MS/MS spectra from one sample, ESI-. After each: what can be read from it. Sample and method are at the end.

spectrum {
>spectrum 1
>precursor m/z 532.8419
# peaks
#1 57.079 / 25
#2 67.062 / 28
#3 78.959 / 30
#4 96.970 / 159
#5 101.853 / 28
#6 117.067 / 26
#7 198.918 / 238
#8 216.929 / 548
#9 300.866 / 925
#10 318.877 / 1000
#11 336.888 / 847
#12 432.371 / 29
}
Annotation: Likely inorganic or metal-containing ion.

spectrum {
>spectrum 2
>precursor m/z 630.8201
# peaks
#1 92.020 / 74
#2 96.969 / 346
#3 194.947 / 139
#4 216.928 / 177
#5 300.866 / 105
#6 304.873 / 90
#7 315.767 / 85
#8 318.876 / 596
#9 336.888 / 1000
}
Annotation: Likely inorganic or metal-containing ion.

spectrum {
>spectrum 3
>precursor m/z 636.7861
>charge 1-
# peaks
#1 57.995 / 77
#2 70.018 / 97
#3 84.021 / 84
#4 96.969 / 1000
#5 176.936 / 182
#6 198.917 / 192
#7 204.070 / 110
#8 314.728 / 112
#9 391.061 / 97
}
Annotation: Likely inorganic or metal-containing ion.

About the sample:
Organism: Homo sapiens
Instrument: Thermo Q Exactive Orbitrap
Preparation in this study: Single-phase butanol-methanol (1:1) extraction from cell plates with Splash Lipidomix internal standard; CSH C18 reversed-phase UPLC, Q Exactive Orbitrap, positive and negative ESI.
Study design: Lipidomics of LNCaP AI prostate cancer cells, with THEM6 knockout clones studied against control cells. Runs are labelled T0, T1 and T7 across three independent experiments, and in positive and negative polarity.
Sample metadata: method: negative polarity, reversed-phase C18; strain: LNCaP AI; extract: butanol-methanol (1:1); material: LNCaP AI cells
Study: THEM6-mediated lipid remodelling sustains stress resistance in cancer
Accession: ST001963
